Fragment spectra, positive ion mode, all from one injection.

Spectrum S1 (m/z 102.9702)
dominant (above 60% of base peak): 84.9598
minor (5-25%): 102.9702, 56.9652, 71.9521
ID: Likely inorganic or metal-containing ion. Estimated probability 0.80. Elutes at 0.2 min.

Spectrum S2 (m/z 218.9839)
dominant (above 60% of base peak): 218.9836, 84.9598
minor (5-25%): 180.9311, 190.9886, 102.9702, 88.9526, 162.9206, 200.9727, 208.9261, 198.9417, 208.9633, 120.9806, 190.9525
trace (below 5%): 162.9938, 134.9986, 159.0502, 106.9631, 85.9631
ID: Likely inorganic or metal-containing ion. Estimated probability 0.80. Elutes at 0.2 min.

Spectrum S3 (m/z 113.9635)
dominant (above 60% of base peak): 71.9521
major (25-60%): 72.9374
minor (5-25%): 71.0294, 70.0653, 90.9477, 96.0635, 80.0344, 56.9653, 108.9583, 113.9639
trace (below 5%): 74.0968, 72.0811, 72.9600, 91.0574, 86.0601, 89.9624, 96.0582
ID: Likely iron adduct ion: FeC2H4NO+. Estimated probability 0.97. Elutes at 0.2 min.

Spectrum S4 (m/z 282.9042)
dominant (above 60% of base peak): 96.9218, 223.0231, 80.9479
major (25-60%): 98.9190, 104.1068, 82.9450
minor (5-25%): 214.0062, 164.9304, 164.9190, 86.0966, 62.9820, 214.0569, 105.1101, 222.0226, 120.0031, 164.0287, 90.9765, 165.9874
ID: Likely inorganic or metal-containing ion. A better scan would help confirm this. Estimated probability 0.78. Elutes at 0.2 min.

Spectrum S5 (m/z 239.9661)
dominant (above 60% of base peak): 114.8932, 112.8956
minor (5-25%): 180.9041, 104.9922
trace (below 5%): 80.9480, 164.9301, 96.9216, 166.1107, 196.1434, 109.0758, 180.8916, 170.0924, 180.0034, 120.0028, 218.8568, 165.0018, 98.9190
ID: Likely inorganic or metal-containing ion. Estimated probability 0.80. Elutes at 0.2 min.

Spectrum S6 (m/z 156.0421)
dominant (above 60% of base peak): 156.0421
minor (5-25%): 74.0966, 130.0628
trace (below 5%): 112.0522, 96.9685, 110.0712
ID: Likely inorganic or metal-containing ion. A better scan would help confirm this. Estimated probability 0.78. Elutes at 0.3 min.

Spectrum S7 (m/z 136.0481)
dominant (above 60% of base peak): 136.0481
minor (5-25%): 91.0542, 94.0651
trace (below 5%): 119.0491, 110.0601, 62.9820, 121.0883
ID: No annotation. Elutes at 0.3 min.

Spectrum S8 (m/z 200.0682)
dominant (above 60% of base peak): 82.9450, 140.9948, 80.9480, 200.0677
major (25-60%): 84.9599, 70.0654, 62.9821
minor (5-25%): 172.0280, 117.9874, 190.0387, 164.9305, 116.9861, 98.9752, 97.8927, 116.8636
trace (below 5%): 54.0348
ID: Composition C7H15KNO3+; not identified further. Another ion of the same compound would help confirm this. Elutes at 0.3 min.

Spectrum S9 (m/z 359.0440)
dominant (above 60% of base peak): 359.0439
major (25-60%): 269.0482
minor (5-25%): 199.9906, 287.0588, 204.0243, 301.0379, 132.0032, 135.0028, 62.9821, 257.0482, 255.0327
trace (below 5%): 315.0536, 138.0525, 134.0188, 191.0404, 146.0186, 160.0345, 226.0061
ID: Ranked ion formulas (unconfirmed): C15H11N4O5S+ 0.63. If right, neutral C15H10N4O5S, [M+H]+. Under C15H11N4O5S+: assigned ions: 315.0536 C14H11N4O3S+, 301.0379 C13H9N4O3S+, 287.0588 C13H11N4O2S+, 269.0482 C13H9N4OS+, 257.0482 C12H9N4OS+, 135.0028 C2H3N2O5+. Elutes at 0.3 min.

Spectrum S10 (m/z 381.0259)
dominant (above 60% of base peak): 381.0255 [precursor], 199.9905
minor (5-25%): 255.0327 [C11H9ClFN2O2+], 323.0201 [C12H8ClF4N2O2+ loss of C2H2O2], 62.9821, 337.0356 [C13H10ClF4N2O2+ loss of CO2], 269.0482, 135.0027, 132.0031, 80.9480, 353.0320 [C13H10ClF4N2O3+ loss of CO]
trace (below 5%): 171.9957, 309.0407 [C12H10ClF4N2O+ loss of C2O3], 335.0188, 226.0062 [C10H6ClFNO2+], 295.0254 [C11H8ClF4N2O+ loss of C3H2O3], 204.0244, 150.9769
ID: Tentative composition C14H10ClF4N2O4+. Estimated probability 0.64. Elutes at 0.3 min.
Possible structures for C14H9ClF4N2O4 [M+H]+ (probability): flufenpyr, Cc1c(C(F)(F)F)cnn(-c2cc(OCC(=O)O)c(Cl)cc2F)c1=O (0.23) | not listed (0.77)

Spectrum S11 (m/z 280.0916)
dominant (above 60% of base peak): 221.0187 [C5H11NaO6P+ (*CCOP(=O)([O-])OCC(O)CO)], 104.1070 [C5H14NO+ choline]
major (25-60%): 280.0916 [precursor]
minor (5-25%): 86.0965 [C5H12N+], 148.0481, 82.9450, 164.9307
trace (below 5%): 96.9217, 80.9479, 222.0218
ID: Likely Glycero-3-phosphocholine, C[N+](C)(C)CCOP(=O)([O-])OCC(O)CO (C8H20NO6P, [M+Na]+). Likely class: Glycerophospholipids. Estimated probability 0.86. Elutes at 0.3 min.
Possible structures for C8H20NO6P [M+Na]+ (probability): Glycero-3-phosphocholine, C[N+](C)(C)CCOP(=O)([O-])OCC(O)CO (0.86) | beta-glycerylphosphocholine, C[N+](C)(C)CCOP(=O)([O-])OC(CO)CO (0.03) | not listed (0.11)

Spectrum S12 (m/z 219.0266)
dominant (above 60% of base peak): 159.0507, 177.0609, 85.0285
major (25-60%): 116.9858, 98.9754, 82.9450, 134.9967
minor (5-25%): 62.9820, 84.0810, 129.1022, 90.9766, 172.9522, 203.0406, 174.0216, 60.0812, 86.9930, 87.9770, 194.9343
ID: By mass alone: 85.0285 C4H5O2+. Possible markers: 85.0285 (the acylcarnitine marker). Elutes at 0.3 min.

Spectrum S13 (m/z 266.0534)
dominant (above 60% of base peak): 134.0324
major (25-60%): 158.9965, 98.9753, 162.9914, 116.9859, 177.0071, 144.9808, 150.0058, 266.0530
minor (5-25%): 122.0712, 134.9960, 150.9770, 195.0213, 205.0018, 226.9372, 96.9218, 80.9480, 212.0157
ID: Tentative composition C9H13KN3O4+. A better scan would help confirm this. Elutes at 0.3 min.

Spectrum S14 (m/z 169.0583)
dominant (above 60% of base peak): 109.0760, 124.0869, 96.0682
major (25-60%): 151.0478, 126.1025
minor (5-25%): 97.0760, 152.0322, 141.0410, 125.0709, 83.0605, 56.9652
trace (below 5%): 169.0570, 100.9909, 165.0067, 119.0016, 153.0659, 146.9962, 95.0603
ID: Composition C5H10N2NaO3+; not identified further. Some main peaks are unassigned, so the spectrum may be mixed. Elutes at 0.3 min.

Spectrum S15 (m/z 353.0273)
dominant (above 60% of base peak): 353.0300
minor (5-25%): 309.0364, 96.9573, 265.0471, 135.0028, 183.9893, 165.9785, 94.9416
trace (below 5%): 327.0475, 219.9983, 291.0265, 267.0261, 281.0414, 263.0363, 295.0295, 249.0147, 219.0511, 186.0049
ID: Precursor loses CO2 to 309.0364, C3H2O3 to 267.0261. Elutes at 0.3 min.

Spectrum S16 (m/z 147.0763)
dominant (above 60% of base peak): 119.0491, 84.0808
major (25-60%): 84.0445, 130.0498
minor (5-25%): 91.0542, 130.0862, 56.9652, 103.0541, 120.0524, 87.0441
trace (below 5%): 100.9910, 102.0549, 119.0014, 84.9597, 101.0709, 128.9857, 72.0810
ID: Composition C5H11N2O3+; not identified further. Elutes at 0.4 min.

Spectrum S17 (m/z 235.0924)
dominant (above 60% of base peak): 102.0549 [C4H8NO2+]
major (25-60%): 160.0604 [C6H10NO4+ loss of C2H5NO2], 132.0655 [C5H10NO3+], 56.0499 [C3H6N+]
minor (5-25%): 235.0924 [precursor], 189.0869 [C7H13N2O4+ loss of CH2O2], 217.0819 [C8H13N2O5+ loss of H2O]
trace (below 5%): 114.0549, 143.0815, 88.0393, 86.0601, 74.0603, 103.0582, 207.0539
ID: Tentatively Ethylenediaminetriacetic acid, O=C(O)CNCCN(CC(=O)O)CC(=O)O or a related isomer (C8H14N2O6, [M+H]+). Likely class: Carboxylic acids and derivatives. Estimated probability 0.51. Elutes at 0.4 min.
Possible structures for C8H14N2O6 [M+H]+ (probability): Ethylenediaminetriacetic acid, O=C(O)CNCCN(CC(=O)O)CC(=O)O (0.41) | not listed (0.59)

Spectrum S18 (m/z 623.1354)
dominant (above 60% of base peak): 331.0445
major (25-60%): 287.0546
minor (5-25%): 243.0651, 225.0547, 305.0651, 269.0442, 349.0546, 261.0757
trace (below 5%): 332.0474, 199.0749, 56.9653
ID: Ranked ion formulas (unconfirmed): C26H27N2O16+ 0.34; C24H32O17P+ 0.20; C29H28NaO14+ 0.12. Elutes at 0.4 min.

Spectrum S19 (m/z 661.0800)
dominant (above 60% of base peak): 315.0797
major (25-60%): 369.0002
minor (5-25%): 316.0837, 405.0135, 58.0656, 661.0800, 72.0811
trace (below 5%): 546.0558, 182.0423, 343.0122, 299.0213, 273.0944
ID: By mass alone: 72.0811 C4H10N+, 58.0656 C3H8N+. Elutes at 0.4 min.

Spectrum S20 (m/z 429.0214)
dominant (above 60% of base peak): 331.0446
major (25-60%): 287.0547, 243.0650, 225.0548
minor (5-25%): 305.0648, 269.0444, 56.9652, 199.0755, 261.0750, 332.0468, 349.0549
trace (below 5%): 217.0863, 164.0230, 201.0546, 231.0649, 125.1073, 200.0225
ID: Precursor loses H3PO4 to 331.0446. Ranked ion formulas (unconfirmed): C16H14O12P+ 0.26; C18H14KO10+ 0.09; C17H14ClO11+ 0.09. Elutes at 0.4 min.

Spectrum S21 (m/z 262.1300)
dominant (above 60% of base peak): 85.0285 [C4H5O2+]
major (25-60%): 216.1230 [C10H18NO4+ loss of CH2O2], 130.0863 [C6H12NO2+], 262.1285 [precursor]
minor (5-25%): 244.1181 [C11H18NO5+ loss of H2O], 72.0810 [C4H10N+], 130.0498 [C5H8NO3+], 145.0495 [C6H9O4+], 118.0860 [C5H12NO2+], 198.1127 [C10H16NO3+ loss of CH2O2 + H2O], 60.0812 [C3H10N+], 84.0809 [C5H10N+], 102.0913 [C5H12NO+], 127.0387 [C6H7O3+]
trace (below 5%): 160.0602 [C6H10NO4+], 234.1339 [C10H20NO5+ loss of CO], 144.1017 [C7H14NO2+], 132.0656 [C5H10NO3+]
ID: Tentative composition C11H20NO6+. Estimated probability 0.80. Elutes at 0.4 min.

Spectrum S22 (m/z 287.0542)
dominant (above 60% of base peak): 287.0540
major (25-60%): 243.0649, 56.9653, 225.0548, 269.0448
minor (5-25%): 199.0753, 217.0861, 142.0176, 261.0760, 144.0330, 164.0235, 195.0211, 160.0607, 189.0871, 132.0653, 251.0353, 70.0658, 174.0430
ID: Precursor loses H2O to 269.0448, CO2 to 243.0649. By mass alone: 160.0607 C6H10NO4+, 132.0653 C5H10NO3+, 70.0658 C4H8N+. Elutes at 0.4 min.

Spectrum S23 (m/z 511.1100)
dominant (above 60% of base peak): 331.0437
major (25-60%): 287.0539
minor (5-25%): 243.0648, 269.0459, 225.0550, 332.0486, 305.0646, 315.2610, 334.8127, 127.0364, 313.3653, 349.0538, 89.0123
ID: Ranked ion formulas (unconfirmed): C17H30NaO12P2+ 0.35. Elutes at 0.4 min.

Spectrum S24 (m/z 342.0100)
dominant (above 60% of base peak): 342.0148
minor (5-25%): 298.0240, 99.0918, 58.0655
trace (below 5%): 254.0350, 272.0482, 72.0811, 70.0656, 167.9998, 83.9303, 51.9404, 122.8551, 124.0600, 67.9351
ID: By mass alone: 99.0918 C5H11N2+, 72.0811 C4H10N+, 70.0656 C4H8N+, 58.0655 C3H8N+. Elutes at 0.4 min.

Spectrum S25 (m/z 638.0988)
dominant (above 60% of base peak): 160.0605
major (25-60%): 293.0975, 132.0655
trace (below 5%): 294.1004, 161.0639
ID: By mass alone: 160.0605 C6H10NO4+, 132.0655 C5H10NO3+. Elutes at 0.4 min.

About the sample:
Species: Rattus norvegicus
Instrument: Q Exactive
Preparation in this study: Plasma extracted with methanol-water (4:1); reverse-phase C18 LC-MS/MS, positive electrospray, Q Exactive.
This injection: material: blood plasma; light cycle: normal light-dark; time: day 60; strain: Sprague-Dawley; method: C18 reverse phase, positive mode, Q Exactive; extract: methanol-water (4:1); treatment: prebiotic diet; latitude and longitude as deposited: 40.10 N, 102.50 W
Title: ONR Primary - Rat - plasma
